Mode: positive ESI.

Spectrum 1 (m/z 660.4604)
81.0704 5 C6H9+,
83.0869 3,
87.0445 6 C4H7O2+,
89.0602 36,
93.0703 3,
95.0859 4 C7H11+,
97.1015 5 C7H13+,
101.0601 6 C5H9O2+,
107.0860 6 C8H11+,
109.1027 3,
121.1027 4,
125.0977 11,
133.0859 27,
135.0804 4,
145.0878 5,
177.1143 6,
189.1119 12 C9H17O4+,
199.1690 100 C12H23O2+,
200.1724 14,
227.1274 15 C12H19O4+,
353.1363 5 C14H26O8P+,
415.2309 3
Tentative composition C35H67NO8P+. The call may need more than this one scan. Confidence 0.54. Elutes at 4.9 min.

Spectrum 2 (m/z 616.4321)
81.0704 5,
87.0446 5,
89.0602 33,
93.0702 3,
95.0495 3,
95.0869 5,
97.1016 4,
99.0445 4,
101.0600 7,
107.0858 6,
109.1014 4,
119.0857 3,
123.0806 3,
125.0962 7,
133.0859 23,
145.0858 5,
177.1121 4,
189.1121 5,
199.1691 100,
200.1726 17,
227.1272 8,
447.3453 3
Small ions: 107.0858 C8H11+, 101.0600 C5H9O2+, 89.0602 C4H9O2+. Commonly read as 89.0602 (polyethylene glycol unit), though other structures fit. Elutes at 4.9 min.

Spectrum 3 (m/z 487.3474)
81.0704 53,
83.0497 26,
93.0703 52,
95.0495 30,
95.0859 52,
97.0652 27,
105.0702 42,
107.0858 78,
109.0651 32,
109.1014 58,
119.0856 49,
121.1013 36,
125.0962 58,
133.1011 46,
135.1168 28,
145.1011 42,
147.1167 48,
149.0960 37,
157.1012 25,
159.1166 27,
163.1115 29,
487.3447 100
Small ions: 159.1166 C12H15+, 157.1012 C12H13+, 147.1167 C11H15+, 145.1011 C11H13+, 135.1168 C10H15+, 133.1011 C10H13+, 121.1013 C9H13+, 119.0856 C9H11+, 109.1014 C8H13+, 109.0651 C7H9O+, 107.0858 C8H11+, 105.0702 C8H9+, 97.0652 C6H9O+, 95.0859 C7H11+, 95.0495 C6H7O+, 93.0703 C7H9+, 83.0497 C5H7O+, 81.0704 C6H9+. Elutes at 4.9 min.

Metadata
Listed for the study as a whole: Homo sapiens, environmental samples
Instrument: Orbitrap (Q-Exactive)
Preparation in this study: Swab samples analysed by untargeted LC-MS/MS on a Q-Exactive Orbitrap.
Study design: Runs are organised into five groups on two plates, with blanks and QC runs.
Run details: material: swab
Accession: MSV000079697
